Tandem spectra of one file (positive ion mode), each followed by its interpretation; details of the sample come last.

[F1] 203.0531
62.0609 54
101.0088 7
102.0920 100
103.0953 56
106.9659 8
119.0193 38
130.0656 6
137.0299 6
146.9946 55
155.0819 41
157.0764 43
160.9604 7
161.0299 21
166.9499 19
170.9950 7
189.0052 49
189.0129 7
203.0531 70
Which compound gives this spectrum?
Fragments with one fitting formula: 157.0764 C10H9N2+, 130.0656 C9H8N+. Formula: undetermined. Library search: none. Eluted at 70 s.

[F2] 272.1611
70.0660 75 C4H8N+
127.0871 100 C6H11N2O+ (C6H11NO3 lost)
155.0819 66 C7H11N2O2+ (C5H11NO2 lost)
215.1398 33 C10H19N2O3+ (C2H3NO lost)
272.1608 10 C12H22N3O4+ (precursor)
Which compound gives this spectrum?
[M+H]+ of C12H21N3O4; a weak lead is Gly-Pro-Val, CC(C)C(NC(=O)C1CCCN1C(=O)CN)C(=O)O or something close to it. Eluted at 128 s.
Ranked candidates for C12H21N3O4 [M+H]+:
Gly-Pro-Val, CC(C)C(NC(=O)C1CCCN1C(=O)CN)C(=O)O, p=0.68
none of these, p=0.32

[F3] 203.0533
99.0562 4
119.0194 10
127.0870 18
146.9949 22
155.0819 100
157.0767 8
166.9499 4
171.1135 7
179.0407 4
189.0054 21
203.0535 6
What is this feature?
Fragments with one fitting formula: 157.0767 C10H9N2+. Formula: undetermined. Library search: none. Eluted at 173 s.

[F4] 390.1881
84.0452 10 C4H6NO+
86.0972 100 C5H12N+
102.0556 20 C4H8NO2+
130.0502 11 C5H8NO3+
148.0607 17 C5H10NO4+
197.1286 4 C10H17N2O2+ (C6H11NO6 lost)
215.1397 59 C10H19N2O3+ (C6H9NO5 lost)
241.0820 5 C10H13N2O5+ (C6H15NO3 lost)
243.1344 51 C11H19N2O4+ (C5H9NO4 lost)
259.0935 28 C10H15N2O6+ (C6H13NO2 lost)
277.1030 4
Best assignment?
[M+H]+ of C16H27N3O8; a weak lead is Leu-Glu-Glu, CC(C)CC(N)C(=O)NC(CCC(=O)O)C(=O)NC(CCC(=O)O)C(=O)O or something close to it. Likely class: Polypeptides. Eluted at 174 s.
Ranked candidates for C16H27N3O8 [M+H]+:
Leu-Glu-Glu, CC(C)CC(N)C(=O)NC(CCC(=O)O)C(=O)NC(CCC(=O)O)C(=O)O, p=0.40
Ile-Glu-Glu, CCC(C)C(N)C(=O)NC(CCC(=O)O)C(=O)NC(CCC(=O)O)C(=O)O, p=0.06
none of these, p=0.54

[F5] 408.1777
70.0660 95 C4H8N+
136.0760 33 C8H10NO+
204.0853 3
233.1288 14 C13H17N2O2+ (C6H9NO5 lost)
245.1139 100 C10H17N2O5+ (C9H9NO2 lost)
261.1243 15 C14H17N2O3+ (C5H9NO4 lost)
309.2733 4
350.7961 3
408.1793 21 C19H26N3O7+ (precursor)
What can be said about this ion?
[M+H]+ of C19H25N3O7; probably Tyr-Pro-Glu, NC(Cc1ccc(O)cc1)C(=O)N1CCCC1C(=O)NC(CCC(=O)O)C(=O)O or a near isomer. Likely class: Polypeptides. Eluted at 223 s.
Ranked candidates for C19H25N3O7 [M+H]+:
Tyr-Pro-Glu, NC(Cc1ccc(O)cc1)C(=O)N1CCCC1C(=O)NC(CCC(=O)O)C(=O)O, p=0.76
none of these, p=0.24

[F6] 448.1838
84.0450 22 C4H6NO+
101.0717 9 C4H9N2O+
130.0504 48 C5H8NO3+
130.0656 38 C9H8N+
132.0812 8 C9H10N+
147.0768 76 C5H11N2O3+
159.0921 100 C10H11N2+
170.0608 66 C11H8NO+
185.0558 8 C7H9N2O4+
187.0869 8 C11H11N2O+
209.1285 7 C11H17N2O2+
227.0661 8
245.0771 9 C9H13N2O6+
257.0928 7 C14H13N2O3+ (C6H13N3O4 lost)
261.0545 8
262.1040 27 C9H16N3O6+ (C11H10N2O lost)
285.0870 29
431.1578 27 C20H23N4O7+ (NH3 lost)
Identity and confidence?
[M+H]+ of C20H25N5O7; probably NC(=O)CCC(NC(=O)C(CC(=O)O)NC(=O)C(N)Cc1c[nH]c2ccccc12)C(=O)O or a near isomer. Eluted at 227 s.
Ranked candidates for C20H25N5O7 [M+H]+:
NC(=O)CCC(NC(=O)C(CC(=O)O)NC(=O)C(N)Cc1c[nH]c2ccccc12)C(=O)O, p=0.70
none of these, p=0.30

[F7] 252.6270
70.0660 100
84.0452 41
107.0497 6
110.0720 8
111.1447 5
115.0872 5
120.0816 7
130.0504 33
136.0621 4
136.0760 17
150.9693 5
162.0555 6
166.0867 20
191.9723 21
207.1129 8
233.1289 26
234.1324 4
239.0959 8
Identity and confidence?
Formula: undetermined. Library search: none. Eluted at 227 s.

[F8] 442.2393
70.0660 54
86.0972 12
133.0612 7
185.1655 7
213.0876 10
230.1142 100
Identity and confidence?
Tentative composition C20H33N4O7+. What was isolated is the M+1 isotope of that ion. Eluted at 246 s.

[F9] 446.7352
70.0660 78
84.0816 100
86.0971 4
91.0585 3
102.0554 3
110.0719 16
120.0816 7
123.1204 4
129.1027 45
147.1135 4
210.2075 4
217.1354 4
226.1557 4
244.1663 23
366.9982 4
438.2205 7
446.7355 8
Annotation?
Fragments with one fitting formula: 129.1027 C6H13N2O+, 120.0816 C8H10N+, 110.0719 C5H8N3+. Often a marker: 110.0719 (histidine immonium); isomers are possible. Formula: undetermined. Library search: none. Eluted at 258 s.

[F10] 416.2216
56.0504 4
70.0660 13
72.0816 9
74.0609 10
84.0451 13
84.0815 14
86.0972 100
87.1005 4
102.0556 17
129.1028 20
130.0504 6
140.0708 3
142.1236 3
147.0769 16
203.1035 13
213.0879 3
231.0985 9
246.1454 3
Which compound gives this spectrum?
Fragments with one fitting formula: 147.0769 C5H11N2O3+, 130.0504 C5H8NO3+, 129.1028 C6H13N2O+, 102.0556 C4H8NO2+, 86.0972 C5H12N+, 84.0815 C5H10N+, 84.0451 C4H6NO+. Often a marker: 86.0972 (leucine or isoleucine immonium); isomers are possible. Formula: undetermined. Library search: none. Eluted at 277 s.

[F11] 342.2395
70.0660 80 C4H8N+
84.0815 3
86.0972 25 C5H12N+
110.0717 7 C5H8N3+
116.0710 7 C5H10NO2+
120.0817 4
183.1499 14 C10H19N2O+ (C7H13NO3 lost)
211.1445 12 C11H19N2O2+ (C6H13NO2 lost)
229.1552 100 C11H21N2O3+ (C6H11NO lost)
342.2395 18 C17H32N3O4+ (precursor)
What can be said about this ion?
C17H32N3O4+; most likely C17H31N3O4 as [M+H]+. No structure assigned. Eluted at 279 s.
Ranked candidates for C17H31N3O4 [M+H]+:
diprotin A, CCC(C)C(N)C(=O)N1CCCC1C(=O)NC(C(=O)O)C(C)CC, p=0.13
Ile-Leu-Pro, CCC(C)C(N)C(=O)NC(CC(C)C)C(=O)N1CCCC1C(=O)O, p=0.05
Ile-Ile-Pro, CCC(C)C(N)C(=O)NC(C(=O)N1CCCC1C(=O)O)C(C)CC, p=0.04
none of these, p=0.78

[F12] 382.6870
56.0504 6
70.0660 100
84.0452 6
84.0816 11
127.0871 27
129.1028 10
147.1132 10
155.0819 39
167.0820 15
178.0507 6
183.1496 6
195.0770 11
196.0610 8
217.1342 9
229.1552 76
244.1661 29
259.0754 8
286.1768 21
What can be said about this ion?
Fragments with one fitting formula: 167.0820 C8H11N2O2+, 155.0819 C7H11N2O2+, 147.1132 C6H15N2O2+, 129.1028 C6H13N2O+, 127.0871 C6H11N2O+, 84.0816 C5H10N+. Formula: undetermined. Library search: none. Eluted at 319 s.

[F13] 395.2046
70.0660 100 C4H8N+
72.0816 8 C4H10N+
84.0452 8 C4H6NO+
84.0815 9 C5H10N+
86.0972 15 C5H12N+
110.0718 24 C5H8N3+
111.0923 17 C6H11N2+
116.0711 9 C5H10NO2+
129.1027 8 C6H13N2O+
139.0870 19 C7H11N2O+
167.0820 54 C8H11N2O2+
183.1496 8 C10H19N2O+
213.1240 7 C10H17N2O3+ (C7H10N4O2 lost)
241.1548 6 C12H21N2O3+ (C5H6N4O2 lost)
244.1667 6 C11H22N3O3+ (C6H5N3O2 lost)
264.1346 7 C13H18N3O3+ (C4H9N3O2 lost)
298.1770 14 C14H24N3O4+ (C3H3N3O lost)
377.1939 6 C17H25N6O4+ (H2O lost)
Identity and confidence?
Tentative composition C17H27N6O5+. Eluted at 320 s.

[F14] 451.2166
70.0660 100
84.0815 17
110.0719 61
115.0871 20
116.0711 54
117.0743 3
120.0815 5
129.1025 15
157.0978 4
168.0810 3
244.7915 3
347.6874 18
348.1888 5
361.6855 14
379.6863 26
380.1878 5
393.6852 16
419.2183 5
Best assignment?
Fragments with one fitting formula: 129.1025 C6H13N2O+, 120.0815 C8H10N+, 116.0711 C5H10NO2+, 115.0871 C5H11N2O+, 110.0719 C5H8N3+, 84.0815 C5H10N+. Often a marker: 110.0719 (histidine immonium), 84.0815 (lysine or pipecolate immonium); isomers are possible. Formula: undetermined. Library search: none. Eluted at 321 s.

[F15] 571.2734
70.0660 47 C4H8N+
72.0816 35 C4H10N+
74.0609 6 C3H8NO+
185.0562 4 C7H9N2O4+
187.1083 100 C8H15N2O3+
240.0986 4 C10H14N3O4+
258.1080 3
268.0934 27 C11H14N3O5+
286.1040 11 C11H16N3O6+
367.1618 15
Best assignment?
Tentative composition C24H39N6O10+. Eluted at 322 s.

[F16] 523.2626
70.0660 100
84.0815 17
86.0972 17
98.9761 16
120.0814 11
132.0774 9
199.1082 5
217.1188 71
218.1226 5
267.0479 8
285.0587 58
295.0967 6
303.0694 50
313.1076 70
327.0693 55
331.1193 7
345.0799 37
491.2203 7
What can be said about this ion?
Fragments with one fitting formula: 120.0814 C8H10N+, 86.0972 C5H12N+, 84.0815 C5H10N+. Often a marker: 86.0972 (leucine or isoleucine immonium), 84.0815 (lysine or pipecolate immonium); isomers are possible. Formula: undetermined. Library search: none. Eluted at 330 s.

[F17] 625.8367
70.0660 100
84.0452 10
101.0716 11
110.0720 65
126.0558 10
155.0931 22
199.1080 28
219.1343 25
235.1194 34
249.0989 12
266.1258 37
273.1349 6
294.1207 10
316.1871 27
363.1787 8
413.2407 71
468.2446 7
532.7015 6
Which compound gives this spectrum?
Fragments with one fitting formula: 155.0931 C6H11N4O+, 126.0558 C6H8NO2+, 110.0720 C5H8N3+, 101.0716 C4H9N2O+, 84.0452 C4H6NO+. Often a marker: 110.0720 (histidine immonium); isomers are possible. Formula: undetermined. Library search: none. Eluted at 364 s.

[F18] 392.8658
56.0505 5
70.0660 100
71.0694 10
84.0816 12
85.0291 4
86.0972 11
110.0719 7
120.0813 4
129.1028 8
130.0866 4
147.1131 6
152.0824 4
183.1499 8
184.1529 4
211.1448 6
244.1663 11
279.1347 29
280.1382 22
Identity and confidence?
Fragments with one fitting formula: 147.1131 C6H15N2O2+, 129.1028 C6H13N2O+, 110.0719 C5H8N3+, 86.0972 C5H12N+. Formula: undetermined. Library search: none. Eluted at 368 s.

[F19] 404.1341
70.0660 36 C4H8N+
71.0693 6
84.0815 19 C5H10N+
85.0292 5 C4H5O2+
97.0292 7 C5H5O2+
98.9849 6
120.0813 7 C8H10N+
136.0622 100 C5H6N5+
159.1133 6 C7H15N2O2+
164.9949 6 C4H6O5P+
213.0164 12 C5H10O7P+ (C9H13N5 lost)
214.0910 6
256.1663 14 C12H22N3O3+ (C2HN2O4P lost)
257.1702 17
272.1361 22 C10H18N5O4+ (C4H5O3P lost)
273.1398 33
376.1848 19
404.1354 8 C14H23N5O7P+ (precursor)
Which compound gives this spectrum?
[M+H]+ of C14H22N5O7P; a weak lead is B-Factor, CCCCOP(=O)(O)OC1C(CO)OC(n2cnc3c(N)ncnc32)C1O or something close to it. Eluted at 375 s.

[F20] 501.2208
70.0660 100 C4H8N+
84.0451 22 C4H6NO+
84.0815 72 C5H10N+
98.0972 18 C6H12N+
102.0556 34 C4H8NO2+
132.0812 21 C9H10N+
148.0606 20 C5H10NO4+
197.1290 25 C10H17N2O2+
201.1392 33 C13H17N2+
202.1427 27
217.1339 22 C13H17N2O+
218.1379 19
229.1340 21 C14H17N2O+
230.1378 20
256.1662 95 C12H22N3O3+
257.1699 71
258.1330 16 C10H18N4O4+•
259.0931 17 C10H15N2O6+
Identity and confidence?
C21H33N4O10+; most likely C21H32N4O10 as [M+H]+. No structure assigned. A better scan would help confirm this. Eluted at 376 s.
Ranked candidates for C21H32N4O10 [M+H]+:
CC(C)CC(NC(=O)C1CCC(=O)N1)C(=O)NC(CCC(=O)O)C(=O)NC(CCC(=O)O)C(=O)O (in silico), p=0.10
CCC(C)C(NC(=O)C1CCC(=O)N1)C(=O)NC(CCC(=O)O)C(=O)NC(CCC(=O)O)C(=O)O (in silico), p=0.04
none of these, p=0.86

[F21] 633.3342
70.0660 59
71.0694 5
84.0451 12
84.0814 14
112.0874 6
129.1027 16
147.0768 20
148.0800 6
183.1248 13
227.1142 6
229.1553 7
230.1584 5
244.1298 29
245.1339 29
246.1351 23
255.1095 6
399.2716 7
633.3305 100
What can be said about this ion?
Fragments with one fitting formula: 147.0768 C5H11N2O3+, 129.1027 C6H13N2O+, 112.0874 C5H10N3+, 84.0814 C5H10N+, 84.0451 C4H6NO+. Often a marker: 84.0814 (lysine or pipecolate immonium), 84.0451 (glutamate or glutamine fragment); isomers are possible. Formula: undetermined. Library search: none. Eluted at 378 s.

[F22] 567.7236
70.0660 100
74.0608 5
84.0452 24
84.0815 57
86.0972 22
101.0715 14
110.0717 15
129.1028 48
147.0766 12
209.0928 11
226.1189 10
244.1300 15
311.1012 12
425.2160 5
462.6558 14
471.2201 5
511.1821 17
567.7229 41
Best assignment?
Fragments with one fitting formula: 147.0766 C5H11N2O3+, 129.1028 C6H13N2O+, 110.0717 C5H8N3+, 101.0715 C4H9N2O+, 86.0972 C5H12N+, 84.0815 C5H10N+. Often a marker: 86.0972 (leucine or isoleucine immonium), 84.0815 (lysine or pipecolate immonium); isomers are possible. Formula: undetermined. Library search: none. Eluted at 394 s.

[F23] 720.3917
70.0660 8 C4H8N+
108.0384 5
122.9653 6
123.9465 5
375.2393 5
476.2852 11
614.3681 9
619.3434 11 C28H48N6NaO8+ (C4H7NO2 lost)
658.3896 11
720.3920 100 C32H55N7NaO10+ (precursor)
Best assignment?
C32H55N7NaO10+; most likely C32H55N7O10 as [M+Na]+. No structure assigned. Another ion of the same compound would help confirm this. Eluted at 400 s.

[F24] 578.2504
70.0660 58 C4H8N+
86.0971 45 C5H12N+
104.0535 16 C4H10NS+
116.0710 8 C5H10NO2+
127.0871 100 C6H11N2O+
132.1024 37 C6H14NO2+
136.0760 15 C8H10NO+
175.0904 68 C7H15N2OS+
183.1498 33 C10H19N2O+
201.1237 20 C9H17N2O3+
203.0854 61
211.1446 23 C11H19N2O2+
227.0666 11 C9H11N2O5+
229.1548 21 C11H21N2O3+
316.1878 26 C14H26N3O5+
332.1278 12 C13H22N3O5S+
376.1716 13
447.1542 15
Annotation?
C23H40N5O10S+; most likely C23H39N5O10S as [M+H]+. No structure assigned. A better scan would help confirm this. Eluted at 401 s.

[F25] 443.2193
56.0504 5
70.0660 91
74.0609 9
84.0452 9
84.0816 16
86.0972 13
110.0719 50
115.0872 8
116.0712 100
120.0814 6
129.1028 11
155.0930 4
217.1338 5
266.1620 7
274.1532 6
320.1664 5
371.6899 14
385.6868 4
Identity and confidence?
Fragments with one fitting formula: 129.1028 C6H13N2O+, 120.0814 C8H10N+, 116.0712 C5H10NO2+, 115.0872 C5H11N2O+, 110.0719 C5H8N3+, 86.0972 C5H12N+. Often a marker: 110.0719 (histidine immonium); isomers are possible. Formula: undetermined. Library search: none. Eluted at 405 s.

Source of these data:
Sample origin: Pseudomonas frederiksbergensis
Acquired on: Q Exactive
Study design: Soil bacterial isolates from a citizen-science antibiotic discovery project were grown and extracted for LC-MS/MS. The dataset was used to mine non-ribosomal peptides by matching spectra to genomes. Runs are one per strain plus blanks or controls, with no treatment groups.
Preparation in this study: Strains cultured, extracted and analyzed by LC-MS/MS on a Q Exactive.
This injection: strain: OS210
Study: Tiny Earth JGI strains Batch 1
Tags: Tiny Earth, JGI, Antibiotic Discovery
MassIVE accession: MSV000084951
